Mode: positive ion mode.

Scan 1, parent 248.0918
68.9254 / 50
84.0445 / 484 <C4H6NO+>
89.0106 / 48
91.0543 / 297 <C7H7+ benzyl/tropylium>
102.0551 / 160 <C4H8NO2+>
116.0707 / 58 <C5H10NO2+>
124.0835 / 49
124.0872 / 324
126.9723 / 54
130.0503 / 999 <C5H8NO3+>
131.0535 / 68
136.0761 / 232 <C8H10NO+>
152.0708 / 547 <C8H10NO2+ (C5H4O2 lost)>
165.9320 / 44
208.9442 / 58
230.1394 / 63
232.0277 / 284
Call: Likely N-Phenylacetylglutamic acid, O=C(O)CCC(NC(=O)Cc1ccccc1)C(=O)O (C13H15NO5, [M+H-H2O]+). Class: Carboxylic acids and derivatives. Estimated probability 0.78. Retention time: 119 s.
Structure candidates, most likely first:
  N-Phenylacetylglutamic acid, O=C(O)CCC(NC(=O)Cc1ccccc1)C(=O)O as [M+H-H2O]+, p=0.78
  5-oxo-1-(2-phenylacetyl)pyrrolidine-2-carboxylic acid, O=C(O)C1CCC(=O)N1C(=O)Cc1ccccc1 as [M+H]+, p=0.06
  not listed, p=0.16

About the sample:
Organism: Homo sapiens
Instrument: Q Exactive
Study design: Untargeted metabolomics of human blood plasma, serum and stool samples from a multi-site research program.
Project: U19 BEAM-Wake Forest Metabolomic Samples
